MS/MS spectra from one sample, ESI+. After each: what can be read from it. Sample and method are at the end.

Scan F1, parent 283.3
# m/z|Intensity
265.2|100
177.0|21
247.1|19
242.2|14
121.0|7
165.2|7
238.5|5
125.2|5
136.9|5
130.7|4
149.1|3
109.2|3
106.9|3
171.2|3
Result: Ion formula probably C18H35O2+. The call may need more than this one scan. RT 39.6 min. Energy setting: 35.

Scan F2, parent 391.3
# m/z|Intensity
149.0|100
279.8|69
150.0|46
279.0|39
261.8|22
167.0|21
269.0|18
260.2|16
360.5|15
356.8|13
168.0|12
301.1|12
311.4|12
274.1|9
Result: Ion formula probably C24H39O4+. The call may need more than this one scan. RT 37.4 min. Energy setting: 35.

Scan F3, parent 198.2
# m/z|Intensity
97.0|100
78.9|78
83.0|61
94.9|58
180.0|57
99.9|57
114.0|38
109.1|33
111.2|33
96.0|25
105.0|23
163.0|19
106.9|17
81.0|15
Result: Ion formula probably C12H24NO+. The call may need more than this one scan. The spectrum may be mixed. RT 38.2 min. Energy setting: 35.

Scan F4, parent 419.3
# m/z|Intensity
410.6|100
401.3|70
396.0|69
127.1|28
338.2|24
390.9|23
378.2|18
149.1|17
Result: Ion formula probably C26H43O4+. The call may need more than this one scan. RT 41.7 min. Energy setting: 35.

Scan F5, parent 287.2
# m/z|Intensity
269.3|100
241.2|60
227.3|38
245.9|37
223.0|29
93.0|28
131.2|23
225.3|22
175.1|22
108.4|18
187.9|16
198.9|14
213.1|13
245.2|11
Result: Ion formula probably C16H31O4+. The call may need more than this one scan. RT 40.5 min. Energy setting: 35.

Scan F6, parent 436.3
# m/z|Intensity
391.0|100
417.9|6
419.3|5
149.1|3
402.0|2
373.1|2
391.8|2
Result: Ion formula probably C26H46NO4+. The call may need more than this one scan. RT 36.9 min. Energy setting: 35.

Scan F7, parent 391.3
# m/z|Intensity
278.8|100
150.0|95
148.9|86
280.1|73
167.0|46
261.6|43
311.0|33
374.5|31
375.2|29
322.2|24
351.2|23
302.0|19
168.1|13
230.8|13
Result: Ion formula probably C24H39O4+. The call may need more than this one scan. RT 41.5 min. Energy setting: 35.

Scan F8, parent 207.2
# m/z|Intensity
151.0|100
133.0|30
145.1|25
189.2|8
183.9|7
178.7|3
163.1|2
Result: Ion formula probably C10H23O4+. The call may need more than this one scan. RT 36.2 min. Energy setting: 35.

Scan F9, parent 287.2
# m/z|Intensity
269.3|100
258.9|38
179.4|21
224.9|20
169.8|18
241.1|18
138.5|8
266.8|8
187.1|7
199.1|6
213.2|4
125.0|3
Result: Ion formula probably C16H31O4+. The call may need more than this one scan. RT 40.9 min. Energy setting: 35.

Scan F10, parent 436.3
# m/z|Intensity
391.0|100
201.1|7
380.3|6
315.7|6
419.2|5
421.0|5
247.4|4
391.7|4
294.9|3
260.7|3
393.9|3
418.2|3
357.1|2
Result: Ion formula probably C26H46NO4+. The call may need more than this one scan. RT 38.6 min. Energy setting: 35.

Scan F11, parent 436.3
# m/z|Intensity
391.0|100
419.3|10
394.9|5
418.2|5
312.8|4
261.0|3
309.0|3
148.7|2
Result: Ion formula probably C26H46NO4+. The call may need more than this one scan. RT 39.8 min. Energy setting: 35.

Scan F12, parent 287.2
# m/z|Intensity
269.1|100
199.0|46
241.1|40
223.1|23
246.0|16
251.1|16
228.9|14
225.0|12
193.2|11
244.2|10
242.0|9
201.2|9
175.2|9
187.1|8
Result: Ion formula probably C16H31O4+. The call may need more than this one scan. RT 38.1 min. Energy setting: 35.

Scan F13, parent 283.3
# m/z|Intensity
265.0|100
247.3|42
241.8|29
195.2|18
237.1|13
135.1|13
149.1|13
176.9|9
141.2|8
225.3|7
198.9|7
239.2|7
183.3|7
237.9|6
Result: Ion formula probably C18H35O2+. The call may need more than this one scan. RT 38.3 min. Energy setting: 35.

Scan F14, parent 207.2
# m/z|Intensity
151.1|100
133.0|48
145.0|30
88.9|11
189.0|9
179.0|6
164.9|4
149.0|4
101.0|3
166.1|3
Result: Ion formula probably C10H23O4+. The call may need more than this one scan. RT 41.7 min. Energy setting: 35.

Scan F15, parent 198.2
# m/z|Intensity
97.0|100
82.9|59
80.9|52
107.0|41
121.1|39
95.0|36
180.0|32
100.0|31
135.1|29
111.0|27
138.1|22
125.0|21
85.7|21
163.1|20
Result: Ion formula probably C12H24NO+. The call may need more than this one scan. RT 42.7 min. Energy setting: 35.

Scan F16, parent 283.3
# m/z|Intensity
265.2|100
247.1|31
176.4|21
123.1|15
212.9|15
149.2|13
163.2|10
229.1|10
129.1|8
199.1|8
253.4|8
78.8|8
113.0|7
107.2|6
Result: Ion formula probably C18H35O2+. The call may need more than this one scan. RT 36.6 min. Energy setting: 35.

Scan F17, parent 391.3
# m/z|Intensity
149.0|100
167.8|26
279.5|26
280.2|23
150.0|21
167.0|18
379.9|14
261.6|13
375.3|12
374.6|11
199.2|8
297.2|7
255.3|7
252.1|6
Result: Ion formula probably C24H39O4+. The call may need more than this one scan. RT 42.8 min. Energy setting: 35.

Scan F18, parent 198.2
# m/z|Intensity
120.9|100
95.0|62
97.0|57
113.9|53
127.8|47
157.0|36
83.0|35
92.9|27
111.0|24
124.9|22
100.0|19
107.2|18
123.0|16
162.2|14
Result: Ion formula probably C12H24NO+. The call may need more than this one scan. RT 43.1 min. Energy setting: 35.

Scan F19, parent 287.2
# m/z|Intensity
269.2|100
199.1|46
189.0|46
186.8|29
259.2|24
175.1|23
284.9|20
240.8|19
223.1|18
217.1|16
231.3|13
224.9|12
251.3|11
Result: Ion formula probably C16H31O4+. The call may need more than this one scan. RT 35.9 min. Energy setting: 35.

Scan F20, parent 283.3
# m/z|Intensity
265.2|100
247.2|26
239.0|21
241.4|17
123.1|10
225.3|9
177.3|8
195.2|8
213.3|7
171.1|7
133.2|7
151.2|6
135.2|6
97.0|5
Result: Ion formula probably C18H35O2+. The call may need more than this one scan. RT 37.9 min. Energy setting: 35.

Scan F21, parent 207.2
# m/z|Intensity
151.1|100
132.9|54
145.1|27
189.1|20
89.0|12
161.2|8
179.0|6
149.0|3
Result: Ion formula probably C10H23O4+. The call may need more than this one scan. RT 36.8 min. Energy setting: 35.

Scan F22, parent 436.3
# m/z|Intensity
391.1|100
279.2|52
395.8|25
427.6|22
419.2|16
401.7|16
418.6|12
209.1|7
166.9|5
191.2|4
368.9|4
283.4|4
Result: Ion formula probably C26H46NO4+. The call may need more than this one scan. RT 39.0 min. Energy setting: 35.

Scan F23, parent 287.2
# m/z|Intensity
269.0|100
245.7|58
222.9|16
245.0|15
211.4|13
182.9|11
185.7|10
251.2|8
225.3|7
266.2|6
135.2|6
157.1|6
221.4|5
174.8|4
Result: Ion formula probably C16H31O4+. The call may need more than this one scan. RT 36.4 min. Energy setting: 35.

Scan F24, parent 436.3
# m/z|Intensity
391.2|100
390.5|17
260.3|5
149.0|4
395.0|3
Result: Ion formula probably C26H46NO4+. The call may need more than this one scan. RT 36.0 min. Energy setting: 35.

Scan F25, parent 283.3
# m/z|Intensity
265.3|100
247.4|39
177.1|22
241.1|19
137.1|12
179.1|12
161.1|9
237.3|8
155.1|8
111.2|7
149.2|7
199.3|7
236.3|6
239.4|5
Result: Ion formula probably C18H35O2+. The call may need more than this one scan. RT 41.7 min. Energy setting: 35.

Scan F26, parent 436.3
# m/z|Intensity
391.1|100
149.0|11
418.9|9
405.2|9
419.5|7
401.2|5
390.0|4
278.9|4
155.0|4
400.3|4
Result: Ion formula probably C26H46NO4+. The call may need more than this one scan. RT 42.1 min. Energy setting: 35.

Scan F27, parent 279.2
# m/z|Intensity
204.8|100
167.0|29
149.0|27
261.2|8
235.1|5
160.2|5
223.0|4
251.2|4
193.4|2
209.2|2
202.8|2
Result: Ion formula probably C16H23O4+. The call may need more than this one scan. RT 38.7 min. Energy setting: 35.

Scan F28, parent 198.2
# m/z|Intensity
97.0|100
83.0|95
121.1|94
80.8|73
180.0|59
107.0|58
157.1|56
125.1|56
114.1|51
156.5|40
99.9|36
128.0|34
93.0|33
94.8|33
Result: Ion formula probably C12H24NO+. The call may need more than this one scan. RT 40.6 min. Energy setting: 35.

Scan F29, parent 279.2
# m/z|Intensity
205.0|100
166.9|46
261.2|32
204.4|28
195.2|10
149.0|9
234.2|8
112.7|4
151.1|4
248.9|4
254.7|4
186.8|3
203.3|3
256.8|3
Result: Ion formula probably C16H23O4+. The call may need more than this one scan. RT 41.7 min. Energy setting: 35.

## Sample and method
Mass spectrometer: LTQ-FT (Thermo Fisher Scientific)
Run details: blank or medium control
Project: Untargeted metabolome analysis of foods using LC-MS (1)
